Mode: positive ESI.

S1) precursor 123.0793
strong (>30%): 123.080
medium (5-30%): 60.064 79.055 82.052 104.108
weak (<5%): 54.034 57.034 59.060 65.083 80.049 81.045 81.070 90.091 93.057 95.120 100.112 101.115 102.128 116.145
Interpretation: Neutral losses: C2H2O to 81.070. Low-mass fragments fit 81.070 C6H9+, 81.045 C4H5N2+, 80.049 C5H6N+, 79.055 C6H7+, 57.034 C3H5O+, 54.034 C3H4N+.

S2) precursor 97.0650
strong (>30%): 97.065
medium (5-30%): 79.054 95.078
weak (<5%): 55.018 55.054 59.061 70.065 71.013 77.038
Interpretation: Neutral losses: H2O to 79.054, C2H2O to 55.054, C3H6 to 55.018. Low-mass fragments fit 79.054 C6H7+, 55.054 C4H7+, 55.018 C3H3O+.

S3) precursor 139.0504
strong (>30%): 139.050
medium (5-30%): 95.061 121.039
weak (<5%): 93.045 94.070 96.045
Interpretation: [M+H]+ of C6H6N2O2, probably Urocanic acid, O=C(O)C=Cc1cnc[nH]1.
Possible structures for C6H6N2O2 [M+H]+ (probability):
  0.80 Urocanic acid, O=C(O)C=Cc1cnc[nH]1
  0.20 something else
Peaks:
  m/z 93.045 C5H5N2+ (loss of CH2O2)
  m/z 95.061 C5H7N2+ (loss of CO2)
  m/z 96.045 C5H6NO+ (loss of HNCO)
  m/z 121.039 C6H5N2O+ (loss of H2O)
  m/z 139.050 C6H7N2O2+ precursor

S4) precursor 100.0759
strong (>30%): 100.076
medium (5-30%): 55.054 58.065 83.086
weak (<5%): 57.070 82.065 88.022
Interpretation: Tentative composition C5H10NO+.
Peaks:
  m/z 55.054 C4H7+ (loss of CH3NO)
  m/z 57.070 C4H9+ (loss of HNCO)
  m/z 58.065 C3H8N+ (loss of C2H2O)
  m/z 82.065 C5H8N+ (loss of H2O)
  m/z 100.076 C5H10NO+ precursor

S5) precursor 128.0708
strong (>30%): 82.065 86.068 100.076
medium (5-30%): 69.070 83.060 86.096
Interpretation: Neutral losses: CO to 100.076, CH2O2 to 82.065. Low-mass fragments fit 100.076 C5H10NO+, 83.060 C4H7N2+, 82.065 C5H8N+, 69.070 C5H9+.

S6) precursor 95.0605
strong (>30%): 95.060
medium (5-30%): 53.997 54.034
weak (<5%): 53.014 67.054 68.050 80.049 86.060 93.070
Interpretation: Ion formula C5H7N2+; adduct and structure open.

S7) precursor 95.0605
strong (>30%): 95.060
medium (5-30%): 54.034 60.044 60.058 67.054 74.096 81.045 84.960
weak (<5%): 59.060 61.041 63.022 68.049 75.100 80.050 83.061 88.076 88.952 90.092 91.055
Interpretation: Ion formula C5H7N2+; adduct and structure open.

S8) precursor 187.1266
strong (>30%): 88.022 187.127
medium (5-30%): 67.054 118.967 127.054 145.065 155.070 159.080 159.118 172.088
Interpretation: Low-mass fragments fit 67.054 C5H7+.

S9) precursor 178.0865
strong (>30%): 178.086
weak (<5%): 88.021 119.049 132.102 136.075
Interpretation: Likely formula C10H11NO2 ([M+H]+, ion C10H12NO2+).
Possible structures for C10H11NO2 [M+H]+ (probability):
  0.14 N-[(E)-2-(4-hydroxyphenyl)ethenyl]acetamide, CC(=O)NC=Cc1ccc(O)cc1
  0.07 N-[(E)-2-(2-hydroxyphenyl)ethenyl]acetamide, CC(=O)NC=Cc1ccccc1O
  0.79 something else
Peaks:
  m/z 119.049 C8H7O+ (loss of C2H5NO)
  m/z 136.075 C8H10NO+ (loss of C2H2O)
  m/z 178.086 C10H12NO2+ precursor

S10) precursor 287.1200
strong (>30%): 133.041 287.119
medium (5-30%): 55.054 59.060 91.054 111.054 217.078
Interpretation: Tentative formulas, best first: C17H20O2P+ (score 0.59, explains 75%). Low-mass fragments fit 91.054 C7H7+, 55.054 C4H7+.

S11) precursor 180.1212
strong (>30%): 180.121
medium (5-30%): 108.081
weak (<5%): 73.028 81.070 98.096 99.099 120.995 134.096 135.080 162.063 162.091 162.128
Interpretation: Not annotated.

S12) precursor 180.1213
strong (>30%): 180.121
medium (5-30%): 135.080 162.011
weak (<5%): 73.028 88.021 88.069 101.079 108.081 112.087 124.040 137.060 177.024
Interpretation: Low-mass fragments fit 112.087 C5H10N3+.

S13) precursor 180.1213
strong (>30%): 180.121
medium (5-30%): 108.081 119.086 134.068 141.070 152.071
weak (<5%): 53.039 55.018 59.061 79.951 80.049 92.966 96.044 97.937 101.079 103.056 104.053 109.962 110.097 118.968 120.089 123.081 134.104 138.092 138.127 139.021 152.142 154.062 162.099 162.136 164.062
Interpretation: Low-mass fragments fit 59.061 C2H7N2+.

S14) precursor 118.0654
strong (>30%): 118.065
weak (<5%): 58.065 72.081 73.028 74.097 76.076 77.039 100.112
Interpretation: Ion formula C8H8N+; adduct and structure open.

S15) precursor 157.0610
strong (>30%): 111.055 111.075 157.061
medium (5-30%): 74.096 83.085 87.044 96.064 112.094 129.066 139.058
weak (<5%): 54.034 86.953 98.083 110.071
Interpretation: Neutral losses: CO to 129.066, CH2O2 to 111.055. Low-mass fragments fit 129.066 C5H9N2O2+, 111.055 C5H7N2O+, 87.044 C4H7O2+.

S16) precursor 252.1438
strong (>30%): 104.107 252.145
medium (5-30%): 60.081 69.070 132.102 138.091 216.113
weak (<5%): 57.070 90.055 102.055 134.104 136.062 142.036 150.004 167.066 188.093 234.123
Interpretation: Tentative formulas, best first: C10H22NO6+ (score 0.31, explains 60%). Low-mass fragments fit 132.102 C6H14NO2+, 104.107 C5H14NO+, 102.055 C4H8NO2+, 69.070 C5H9+, 60.081 C3H10N+. Commonly read as 104.107 (choline), though other structures fit.
